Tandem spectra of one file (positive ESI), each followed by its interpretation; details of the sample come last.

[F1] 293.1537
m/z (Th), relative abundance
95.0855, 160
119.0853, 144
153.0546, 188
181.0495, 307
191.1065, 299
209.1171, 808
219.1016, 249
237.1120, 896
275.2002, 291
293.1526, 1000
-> Low-mass fragments fit 119.0853 C9H11+, 95.0855 C7H11+. Retention time: 10.2 min.

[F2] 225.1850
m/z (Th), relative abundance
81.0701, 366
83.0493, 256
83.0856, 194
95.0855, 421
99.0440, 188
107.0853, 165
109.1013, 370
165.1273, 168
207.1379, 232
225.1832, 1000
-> Candidate ion formulas, none certain: C14H25O2+ (78% of fragment height). If C14H25O2+: fragment formulas: 165.1273 C11H17O+, 109.1013 C8H13+, 107.0853 C8H11+, 99.0440 C5H7O2+, 95.0855 C7H11+, 83.0856 C6H11+, 83.0493 C5H7O+, 81.0701 C6H9+. Retention time: 10.7 min.

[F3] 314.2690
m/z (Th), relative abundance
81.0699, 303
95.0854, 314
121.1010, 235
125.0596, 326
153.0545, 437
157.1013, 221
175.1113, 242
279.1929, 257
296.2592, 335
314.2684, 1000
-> The ion is C18H36NO3+. Retention time: 9.3 min.
Peak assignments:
- 81.0699 C6H9+
- 95.0854 C7H11+
- 125.0596 C7H9O2+
- 157.1013 C12H13+
- 296.2592 C18H34NO2+ (H2O lost)
- 314.2684 precursor

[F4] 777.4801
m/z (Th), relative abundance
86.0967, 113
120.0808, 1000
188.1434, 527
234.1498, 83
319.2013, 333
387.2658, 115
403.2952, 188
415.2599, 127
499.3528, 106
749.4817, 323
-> Likely formula C44H64N4O8 ([M+H]+, ion C44H65N4O8+). Class: Peptidomimetics. Retention time: 11.3 min.
Peak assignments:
- 86.0967 C5H12N+
- 120.0808 C8H10N+
- 188.1434 C13H18N+
- 234.1498 C14H20NO2+
- 319.2013 C18H27N2O3+
- 387.2658 C26H33N3+•
- 403.2952 C24H39N2O3+
- 415.2599 C24H35N2O4+
- 499.3528 C30H47N2O4+

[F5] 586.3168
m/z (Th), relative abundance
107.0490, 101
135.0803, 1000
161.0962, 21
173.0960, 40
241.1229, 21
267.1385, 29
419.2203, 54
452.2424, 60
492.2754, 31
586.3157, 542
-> Tentative composition C36H44NO6+. Class: Benzene and substituted derivatives. Retention time: 9.2 min.
Peak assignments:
- 107.0490 C7H7O+
- 173.0960 C12H13O+
- 419.2203 C27H31O4+
- 452.2424 C27H34NO5+
- 586.3157 precursor

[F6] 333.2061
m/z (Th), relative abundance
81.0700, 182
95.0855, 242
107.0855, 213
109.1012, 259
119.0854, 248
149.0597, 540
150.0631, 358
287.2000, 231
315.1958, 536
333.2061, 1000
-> Likely formula C20H28O4 ([M+H]+, ion C20H29O4+). Retention time: 9.9 min.
Peak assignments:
- 81.0700 C6H9+
- 95.0855 C7H11+
- 107.0855 C8H11+
- 109.1012 C8H13+
- 119.0854 C9H11+
- 149.0597 C9H9O2+
- 287.2000 C19H27O2+ (CH2O2 lost)
- 315.1958 C20H27O3+ (H2O lost)
- 333.2061 precursor

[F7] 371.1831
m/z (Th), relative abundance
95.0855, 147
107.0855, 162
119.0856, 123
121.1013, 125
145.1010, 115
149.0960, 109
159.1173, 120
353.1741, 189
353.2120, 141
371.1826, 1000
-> The ion is C20H28NaO5+. Retention time: 9.4 min.
Peak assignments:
- 95.0855 C7H11+
- 107.0855 C8H11+
- 119.0856 C9H11+
- 145.1010 C11H13+
- 149.0960 C10H13O+
- 159.1173 C12H15+
- 371.1826 precursor

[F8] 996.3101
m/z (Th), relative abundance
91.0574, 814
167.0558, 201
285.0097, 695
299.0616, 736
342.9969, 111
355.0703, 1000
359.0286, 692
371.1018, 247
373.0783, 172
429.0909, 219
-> Likely siloxane background ion. Retention time: 11.7 min.

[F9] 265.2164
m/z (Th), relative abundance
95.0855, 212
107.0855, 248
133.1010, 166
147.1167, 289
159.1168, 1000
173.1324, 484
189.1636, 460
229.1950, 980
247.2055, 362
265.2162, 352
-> The ion is C17H29O2+. Retention time: 10.3 min.
Peak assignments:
- 95.0855 C7H11+
- 107.0855 C8H11+
- 147.1167 C11H15+
- 189.1636 C14H21+ (C3H8O2 lost)
- 229.1950 C17H25+ (2 H2O lost)
- 247.2055 C17H27O+ (H2O lost)
- 265.2162 precursor

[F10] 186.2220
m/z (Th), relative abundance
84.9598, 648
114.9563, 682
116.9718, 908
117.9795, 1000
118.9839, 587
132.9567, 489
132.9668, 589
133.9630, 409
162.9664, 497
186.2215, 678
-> Likely inorganic or metal-containing ion. This scan alone may not settle the call. Retention time: 13.1 min.

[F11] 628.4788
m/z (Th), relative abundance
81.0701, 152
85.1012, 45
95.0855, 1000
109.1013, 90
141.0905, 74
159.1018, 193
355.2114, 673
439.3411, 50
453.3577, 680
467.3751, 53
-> Tentative composition C35H66NO8+. Retention time: 12.1 min.
Peak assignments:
- 81.0701 C6H9+
- 85.1012 C6H13+
- 95.0855 C7H11+
- 109.1013 C8H13+
- 141.0905 C8H13O2+
- 159.1018 C8H15O3+
- 355.2114 C19H31O6+
- 439.3411 C26H47O5+
- 453.3577 C27H49O5+

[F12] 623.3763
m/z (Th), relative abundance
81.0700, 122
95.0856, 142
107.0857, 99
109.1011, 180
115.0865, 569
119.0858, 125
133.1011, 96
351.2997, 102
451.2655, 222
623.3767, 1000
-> Likely formula C32H56O10 ([M+Na]+, ion C32H56NaO10+). This ion alone may not settle the call. Retention time: 10.8 min.
Peak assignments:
- 81.0700 C6H9+
- 95.0856 C7H11+
- 107.0857 C8H11+
- 109.1011 C8H13+
- 119.0858 C9H11+
- 451.2655 C23H40NaO7+
- 623.3767 precursor

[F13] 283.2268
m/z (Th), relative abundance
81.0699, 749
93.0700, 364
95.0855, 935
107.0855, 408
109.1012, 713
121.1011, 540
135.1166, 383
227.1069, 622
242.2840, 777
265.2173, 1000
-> The ion is C17H31O3+. Retention time: 10.3 min.
Peak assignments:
- 81.0699 C6H9+
- 93.0700 C7H9+
- 95.0855 C7H11+
- 107.0855 C8H11+
- 109.1012 C8H13+
- 135.1166 C10H15+

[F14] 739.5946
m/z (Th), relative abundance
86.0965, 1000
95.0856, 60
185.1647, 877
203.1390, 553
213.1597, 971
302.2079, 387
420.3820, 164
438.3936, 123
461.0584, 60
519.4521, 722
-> Low-mass fragments fit 95.0856 C7H11+, 86.0965 C5H12N+. Candidate ion formulas, none certain: C41H79N4O7+ (79% of fragment height). Retention time: 12.2 min.

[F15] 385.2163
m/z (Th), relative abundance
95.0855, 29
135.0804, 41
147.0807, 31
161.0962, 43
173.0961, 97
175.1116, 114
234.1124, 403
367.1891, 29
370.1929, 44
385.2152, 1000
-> Low-mass fragments fit 95.0855 C7H11+. Candidate ion formulas, none certain: C19H33N2O4S+ (85% of fragment height). Retention time: 9.4 min.

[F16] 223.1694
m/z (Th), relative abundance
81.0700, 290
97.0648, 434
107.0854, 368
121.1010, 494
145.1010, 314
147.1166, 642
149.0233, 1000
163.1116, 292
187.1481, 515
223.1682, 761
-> The ion is C14H23O2+. Retention time: 9.2 min.
Peak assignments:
- 81.0700 C6H9+
- 97.0648 C6H9O+
- 107.0854 C8H11+
- 145.1010 C11H13+ (C3H10O2 lost)
- 147.1166 C11H15+ (C3H8O2 lost)
- 163.1116 C11H15O+ (C3H8O lost)
- 187.1481 C14H19+ (2 H2O lost)
- 223.1682 precursor

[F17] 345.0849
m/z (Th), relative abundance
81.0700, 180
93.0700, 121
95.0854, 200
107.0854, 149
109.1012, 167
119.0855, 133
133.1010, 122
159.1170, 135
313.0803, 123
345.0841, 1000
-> Low-mass fragments fit 119.0855 C9H11+, 109.1012 C8H13+, 107.0854 C8H11+, 95.0854 C7H11+, 93.0700 C7H9+, 81.0700 C6H9+. Candidate ion formulas, none certain: C19H22BrO+ (90% of fragment height). Retention time: 10.8 min.

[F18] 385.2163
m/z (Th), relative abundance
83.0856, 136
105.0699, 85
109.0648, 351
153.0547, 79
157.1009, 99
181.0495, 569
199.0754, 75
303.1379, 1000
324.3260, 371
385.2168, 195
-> Low-mass fragments fit 157.1009 C12H13+, 153.0547 C8H9O3+, 109.0648 C7H9O+, 105.0699 C8H9+, 83.0856 C6H11+. Retention time: 11.0 min.

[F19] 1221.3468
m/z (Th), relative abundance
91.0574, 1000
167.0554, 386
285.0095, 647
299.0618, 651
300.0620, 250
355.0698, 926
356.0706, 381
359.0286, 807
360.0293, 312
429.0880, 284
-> Likely siloxane background ion. Retention time: 13.1 min.

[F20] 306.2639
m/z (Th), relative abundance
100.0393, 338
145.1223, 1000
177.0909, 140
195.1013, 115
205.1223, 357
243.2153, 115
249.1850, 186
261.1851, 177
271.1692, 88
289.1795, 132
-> Tentative composition C16H36NO4+. Retention time: 9.4 min.
Peak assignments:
- 100.0393 C4H6NO2+
- 145.1223 C8H17O2+

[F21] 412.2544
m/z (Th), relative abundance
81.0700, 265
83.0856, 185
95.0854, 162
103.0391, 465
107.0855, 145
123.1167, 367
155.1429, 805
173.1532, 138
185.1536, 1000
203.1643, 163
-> Likely formula C18H34O9 ([M+NH4]+, ion C18H38NO9+). This scan alone may not settle the call. Retention time: 10.4 min.
Peak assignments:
- 81.0700 C6H9+
- 83.0856 C6H11+
- 95.0854 C7H11+
- 103.0391 C4H7O3+
- 107.0855 C8H11+
- 123.1167 C9H15+
- 155.1429 C10H19O+
- 173.1532 C10H21O2+
- 185.1536 C11H21O2+
- 203.1643 C11H23O3+

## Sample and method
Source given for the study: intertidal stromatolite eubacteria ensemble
MS platform: Q Exactive
Preparation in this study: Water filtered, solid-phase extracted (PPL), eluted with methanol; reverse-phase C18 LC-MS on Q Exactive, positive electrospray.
Material: pool water (dissolved organic matter)
Method: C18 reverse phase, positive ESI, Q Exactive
Site: S4
Setting: stromatolite barrage pool
Title: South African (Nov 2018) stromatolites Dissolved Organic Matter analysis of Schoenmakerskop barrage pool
